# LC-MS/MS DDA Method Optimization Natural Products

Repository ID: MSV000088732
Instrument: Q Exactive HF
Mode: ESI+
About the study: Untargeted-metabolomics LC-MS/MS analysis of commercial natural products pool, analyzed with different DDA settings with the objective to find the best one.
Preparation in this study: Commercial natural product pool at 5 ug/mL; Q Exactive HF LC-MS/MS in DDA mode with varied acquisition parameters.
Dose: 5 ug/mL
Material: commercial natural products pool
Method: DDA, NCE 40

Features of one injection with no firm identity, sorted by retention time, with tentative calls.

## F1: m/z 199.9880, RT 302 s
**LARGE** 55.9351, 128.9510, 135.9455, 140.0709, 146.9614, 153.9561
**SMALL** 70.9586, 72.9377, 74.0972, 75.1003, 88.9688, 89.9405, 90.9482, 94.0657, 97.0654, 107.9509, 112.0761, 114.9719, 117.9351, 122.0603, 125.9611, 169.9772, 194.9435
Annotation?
Reads as inorganic or metal-containing ion.

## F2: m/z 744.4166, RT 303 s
**LARGE** 83.0497 [C5H7O+], 109.0651 [C7H9O+]
**SMALL** 81.0705 [C6H9+], 88.0762 [C4H10NO+], 98.0968 [C6H12N+], 116.0709 [C5H10NO2+], 156.1020 [C8H14NO2+], 174.1126 [C8H16NO3+]
What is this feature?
[M+H]+ of C37H61NO14; best candidate, uncertain: Leucomycin A9, COC1C(O)CC(=O)OC(C)CC=CC=CC(O)C(C)CC(CC=O)C1OC1OC(C)C(OC2CC(C)(O)C(OC(C)=O)C(C)O2)C(N(C)C)C1O. Likely class: Organooxygen compounds.
Ranked candidates for C37H61NO14 [M+H]+: Leucomycin A9, COC1C(O)CC(=O)OC(C)CC=CC=CC(O)C(C)CC(CC=O)C1OC1OC(C)C(OC2CC(C)(O)C(OC(C)=O)C(C)O2)C(N(C)C)C1O, p=69% | COC1C(OC(C)=O)CC(=O)OC(C)CC=CC=CC(O)C(C)CC(CC=O)C1OC1OC(C)C(OC2CC(C)(O)C(O)C(C)O2)C(N(C)C)C1O, p=4% | not listed, p=27%

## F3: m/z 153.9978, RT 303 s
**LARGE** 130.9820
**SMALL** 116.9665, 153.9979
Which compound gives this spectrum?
Reads as inorganic or metal-containing ion.

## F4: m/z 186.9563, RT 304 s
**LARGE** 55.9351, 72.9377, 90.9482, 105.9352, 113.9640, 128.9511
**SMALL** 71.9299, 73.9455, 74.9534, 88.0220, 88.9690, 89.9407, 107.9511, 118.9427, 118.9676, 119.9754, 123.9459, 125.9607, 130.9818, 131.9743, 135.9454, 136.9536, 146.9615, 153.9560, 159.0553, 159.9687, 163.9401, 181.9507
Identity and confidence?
Reads as inorganic or metal-containing ion.

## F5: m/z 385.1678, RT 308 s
**LARGE** 93.0703 [C7H9+], 156.0809 [C11H10N+], 185.1076 [C12H13N2+]
**SMALL** 133.0649 [C9H9O+], 144.0811 [C10H10N+], 158.0967 [C11H12N+], 165.0916 [C10H13O2+], 184.0999 [C12H12N2+•], 219.0307, 349.1906 [C22H25N2O2+ (loss of HCl)]
Identity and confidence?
Tentative composition C22H26ClN2O2+.

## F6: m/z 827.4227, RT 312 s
**LARGE** 124.1123 [C8H14N+], 140.1071 [C8H14NO+], 154.1227 [C9H16NO+], 295.1806 [C19H23N2O+]
**SMALL** 107.0734 [C7H9N+•], 108.0814 [C7H10N+], 121.0887, 122.0967 [C8H12N+], 135.1043 [C9H13N+•], 136.1124 [C9H14N+], 144.0809 [C10H10N+], 156.1383 [C9H18NO+], 162.0913 [C10H12NO+], 188.1067 [C12H14NO+], 194.1172 [C11H16NO2+], 202.1228 [C13H16NO+], 214.1228 [C14H16NO+], 222.1128 [C12H16NO3+], 225.1387 [C15H17N2+], 258.1123 [C15H16NO3+], 272.1283 [C16H18NO3+], 281.1649 [C18H21N2O+], 282.1342 [C14H20NO5+], 283.1791, 329.1649 [C22H21N2O+], 353.1877, 469.2325 [C23H35NO9+•], 542.3016 [C33H40N3O4+]
What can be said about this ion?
C46H59N4O10+; most likely C46H58N4O10 as [M+H]+. No structure assigned.
Ranked candidates for C46H58N4O10 [M+H]+: CCC1(O)CC2CN(CCc3c([nH]c4ccccc34)C(C(=O)OC)(c3cc4c(cc3OC)N(C)C3C(O)(C(=O)OC)C(OC(C)=O)C5(CC)C=CC[N+]6([O-])CCC43C56)C2)C1, p=10% | CCC1(O)CC2CC(C(=O)OC)(c3cc4c(cc3OC)N(C)C3C(O)(C(=O)OC)C(OC(C)=O)C5(CC)C=CCN6CCC43C65)c3[nH]c4ccccc4c3CC[N+]([O-])(C2)C1, p=7% | CCC1(O)CC2CN(CCc3c([nH]c4ccccc34)C(C(=O)OC)(c3cc4c(cc3OC)N(C)C3C(O)(C(=O)OC)C(OC(=O)CO)C5(CC)C=CCN6CCC43C65)C2)C1, p=7% | not listed, p=76%

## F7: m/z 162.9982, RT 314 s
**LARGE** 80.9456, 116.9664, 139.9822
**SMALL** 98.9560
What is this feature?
Reads as inorganic or metal-containing ion.

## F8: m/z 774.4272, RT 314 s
**LARGE** 83.0497 [C5H7O+], 109.0652 [C7H9O+]
**SMALL** 57.0340 [C3H5O+], 88.0762 [C4H10NO+], 116.0709 [C5H10NO2+], 174.1126 [C8H16NO3+], 280.8667, 457.9227, 505.1792, 597.2041, 636.1313
What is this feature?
C38H64NO15+; most likely C38H63NO15 as [M+H]+. No structure assigned.
Ranked candidates for C38H63NO15 [M+H]+: CCC(=O)OC1C(C)OC(OC2C(C)OC(OC3C(CC=O)CC(C)C(O)C=CCC(C)OC(=O)CC(OC(C)=O)C3OC)C(O)C2N(C)C)CC1(C)O, p=30% | CCC(=O)OC1CC(=O)OC(C)C(O)C=CC=CC(O)C(C)CC(CC=O)C(OC2OC(C)C(OC3CC(C)(O)C(O)C(C)O3)C(N(C)C)C2O)C1OC, p=3% | not listed, p=67%

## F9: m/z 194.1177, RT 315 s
**LARGE** 58.0658 [C3H8N+ (loss of C8H8O2)], 135.0442 [C8H7O2+ (loss of C3H9N)], 194.1176 [C11H16NO2+ (precursor)]
**SMALL** 82.9337, 107.0488 [C7H7O+ (loss of C4H9NO)], 128.9866, 141.9700, 142.9777, 144.8410, 149.0596 [C9H9O2+ (loss of C2H7N)], 170.9728
Identity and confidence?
[M]+ of C11H16NO2; best candidate, uncertain: (4-carboxyphenyl)methyl-trimethylazanium, C[N+](C)(C)Cc1ccc(C(=O)O)cc1.
Ranked candidates for C11H16NO2 [M]+: (4-carboxyphenyl)methyl-trimethylazanium, C[N+](C)(C)Cc1ccc(C(=O)O)cc1, p=55% | (3-carboxyphenyl)methyl-trimethylazanium, C[N+](C)(C)Cc1cccc(C(=O)O)c1, p=6% | not listed, p=39%

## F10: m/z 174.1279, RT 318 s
**LARGE** 132.0808 [C9H10N+ (loss of C3H6)], 174.1278 [C12H16N+ (precursor)]
**SMALL** 57.0707 [C4H9+ (loss of C8H7N)], 118.0656 [C8H8N+ (loss of C4H8)], 123.9449, 128.9516, 129.9518, 144.0801 [C10H10N+ (loss of C2H6)], 145.0884 [C10H11N+•], 146.0595, 146.0792, 148.9771, 158.0965 [C11H12N+ (loss of CH4)], 159.1039 [C11H13N+•]
Which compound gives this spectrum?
Likely 2,2,4-Trimethyl-1,2-dihydroquinoline, CC1=CC(C)(C)Nc2ccccc21 (C12H15N, [M+H]+). Likely class: Quinolines and derivatives.
Ranked candidates for C12H15N [M+H]+: 2,2,4-Trimethyl-1,2-dihydroquinoline, CC1=CC(C)(C)Nc2ccccc21, p=89% | not listed, p=11%

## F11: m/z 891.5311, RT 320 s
**LARGE** 121.0888 [C8H11N+•], 280.1690, 429.2691
**SMALL** 65.0330, 94.0429, 134.0966 [C9H12N+], 162.9287, 303.3057 [C22H39+], 303.3421, 400.2561, 788.0602
Annotation?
Tentative composition C58H71N2O6+. Another ion of the same compound would help confirm this.

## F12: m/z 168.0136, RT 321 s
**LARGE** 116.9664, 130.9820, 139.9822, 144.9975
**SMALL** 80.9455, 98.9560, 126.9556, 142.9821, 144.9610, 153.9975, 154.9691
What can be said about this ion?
Reads as inorganic or metal-containing ion.

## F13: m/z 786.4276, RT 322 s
**LARGE** 83.0497 [C5H7O+], 109.0651 [C7H9O+]
**SMALL** 81.0704 [C6H9+], 88.0762 [C4H10NO+], 98.0969 [C6H12N+], 116.0708 [C5H10NO2+], 156.1021 [C8H14NO2+], 174.1126 [C8H16NO3+]
Which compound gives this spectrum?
C39H64NO15+; most likely C39H63NO15 as [M+H]+. No structure assigned. Likely class: Carboxylic acids and derivatives.
Ranked candidates for C39H63NO15 [M+H]+: Leucomycin A8, COC1C(OC(C)=O)CC(=O)OC(C)CC=CC=CC(O)C(C)CC(CC=O)C1OC1OC(C)C(OC2CC(C)(O)C(OC(C)=O)C(C)O2)C(N(C)C)C1O, p=30% | COC1C(O)CC(=O)OC(C)CC=CC=CC(OC(C)=O)C(C)CC(CC=O)C1OC1OC(C)C(OC2CC(C)(O)C(OC(C)=O)C(C)O2)C(N(C)C)C1O, p=6% | not listed, p=64%

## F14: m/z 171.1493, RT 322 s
**LARGE** 72.0450 [C3H6NO+ (loss of C6H13N)], 83.0861 [C6H11+ (loss of C3H8N2O)], 89.0714 [C3H9N2O+ (loss of C6H10)], 148.9771, 171.1494 [C9H19N2O+ (precursor)]
**SMALL** 55.0549 [C4H7+ (loss of C5H12N2O)], 89.9403, 97.0077, 100.1124 [C6H14N+ (loss of C3H5NO)], 107.9510, 113.1075 [C6H13N2+ (loss of C3H6O)], 125.9610, 130.9663, 142.1464
What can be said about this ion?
C9H19N2O+; most likely C9H18N2O as [M+H]+. No structure assigned.
Ranked candidates for C9H18N2O [M+H]+: 3-Cyclohexyl-1,1-dimethylurea, CN(C)C(=O)NC1CCCCC1, p=49% | not listed, p=51%

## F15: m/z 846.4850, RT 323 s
**LARGE** 83.0497 [C5H7O+], 88.0762 [C4H10NO+], 101.0601 [C5H9O2+], 116.0708 [C5H10NO2+], 174.1126 [C8H16NO3+]
**SMALL** 84.0813 [C5H10N+], 87.0446 [C4H7O2+], 98.0970 [C6H12N+], 100.0764 [C5H10NO+], 101.0839, 109.0653 [C7H9O+], 114.0920 [C6H12NO+], 115.0995, 127.0756 [C7H11O2+], 132.1021 [C6H14NO2+], 145.0858 [C7H13O3+], 156.1015 [C8H14NO2+], 222.7826
Best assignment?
[M+H]+ of C42H71NO16; best candidate, uncertain: COC1C(O)CC(=O)OC(C)CC=CC=CC(OC2CC(C)(O)C(O)C(C)O2)C(C)CC(CC=O)C1OC1OC(C)C(OC2CC(C)(O)C(O)C(C)O2)C(N(C)C)C1O. Likely class: Organooxygen compounds.
Ranked candidates for C42H71NO16 [M+H]+: COC1C(O)CC(=O)OC(C)CC=CC=CC(OC2CC(C)(O)C(O)C(C)O2)C(C)CC(CC=O)C1OC1OC(C)C(OC2CC(C)(O)C(O)C(C)O2)C(N(C)C)C1O, p=56% | COC1C(O)CC(=O)OC(C)CC=CC=CC(OC2CC(C)(O)C(O)CO2)C(C)CC(CC=O)C1OC1OC(C)C(OC2CC(C)(OC)C(O)C(C)O2)C(N(C)C)C1O (in silico), p=3% | not listed, p=41%

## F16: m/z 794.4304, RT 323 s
**LARGE** 580.3107 [C28H47NNaO10+]
**SMALL** 389.1920, 407.2028, 520.2884 [C26H43NNaO8+], 539.1146, 706.3712, 784.2957
Best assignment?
Tentatively Leucomycin A5, CCCC(=O)OC1C(C)OC(OC2C(C)OC(OC3C(CC=O)CC(C)C(O)C=CC=CCC(C)OC(=O)CC(O)C3OC)C(O)C2N(C)C)CC1(C)O or a related isomer (C39H65NO14, [M+Na]+). Likely class: Organooxygen compounds.
Ranked candidates for C39H65NO14 [M+Na]+: CCCC(=O)OC1(C)CC(OC2C(C)OC(OC3C(CC=O)CC(C)C(O)C=CC=CCC(C)OC(=O)CC(O)C3OC)C(O)C2N(C)C)OC(C)C1O, p=8% | Leucomycin A5, CCCC(=O)OC1C(C)OC(OC2C(C)OC(OC3C(CC=O)CC(C)C(O)C=CC=CCC(C)OC(=O)CC(O)C3OC)C(O)C2N(C)C)CC1(C)O, p=7% | not listed, p=85%

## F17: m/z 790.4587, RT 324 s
**LARGE** 83.0498 [C5H7O+], 109.0653 [C7H9O+], 127.0755 [C7H11O2+]
**SMALL** 81.0707 [C6H9+], 85.0291 [C4H5O2+], 88.0765 [C4H10NO+], 90.8887, 129.1342, 136.0487, 174.1130 [C8H16NO3+], 224.7503, 254.2401, 286.1052, 492.8414, 632.5952
Identity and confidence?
C39H68NO15+; most likely C39H67NO15 as [M+H]+. No structure assigned.

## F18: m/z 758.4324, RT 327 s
**LARGE** 83.0497 [C5H7O+], 109.0651 [C7H9O+]
**SMALL** 57.0342 [C3H5O+], 81.0705 [C6H9+], 88.0762 [C4H10NO+], 98.0969 [C6H12N+], 116.0709 [C5H10NO2+], 156.1019 [C8H14NO2+], 174.1125 [C8H16NO3+]
Annotation?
[M+H]+ of C38H63NO14; best candidate, uncertain: Leucomycin A7, CCC(=O)OC1C(C)OC(OC2C(C)OC(OC3C(CC=O)CC(C)C(O)C=CC=CCC(C)OC(=O)CC(O)C3OC)C(O)C2N(C)C)CC1(C)O.
Ranked candidates for C38H63NO14 [M+H]+: Leucomycin A7, CCC(=O)OC1C(C)OC(OC2C(C)OC(OC3C(CC=O)CC(C)C(O)C=CC=CCC(C)OC(=O)CC(O)C3OC)C(O)C2N(C)C)CC1(C)O, p=69% | not listed, p=31%

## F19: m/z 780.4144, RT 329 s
**LARGE** 109.0653 [C7H9O+], 389.1937 [C20H30NaO6+], 407.2043 [C20H32NaO7+], 535.2554 [C28H39O10+], 580.3099 [C28H47NNaO10+]
**SMALL** 68.0474 [C2H7NNa+], 83.0496 [C5H7O+], 88.0758 [C4H10NO+], 98.0968 [C6H12N+], 114.0912 [C6H12NO+], 114.8506, 156.1021 [C8H14NO2+], 174.1118 [C8H16NO3+], 223.0939 [C10H16NaO4+], 281.3506, 303.3337, 347.1828 [C18H28NaO5+], 396.1973 [C27H26NO2+], 461.2112, 517.2381, 562.2960, 672.5536, 735.3470, 780.4041
What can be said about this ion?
Likely Leucomycin A7, CCC(=O)OC1C(C)OC(OC2C(C)OC(OC3C(CC=O)CC(C)C(O)C=CC=CCC(C)OC(=O)CC(O)C3OC)C(O)C2N(C)C)CC1(C)O (C38H63NO14, [M+Na]+).
Ranked candidates for C38H63NO14 [M+Na]+: Leucomycin A7, CCC(=O)OC1C(C)OC(OC2C(C)OC(OC3C(CC=O)CC(C)C(O)C=CC=CCC(C)OC(=O)CC(O)C3OC)C(O)C2N(C)C)CC1(C)O, p=71% | not listed, p=29%
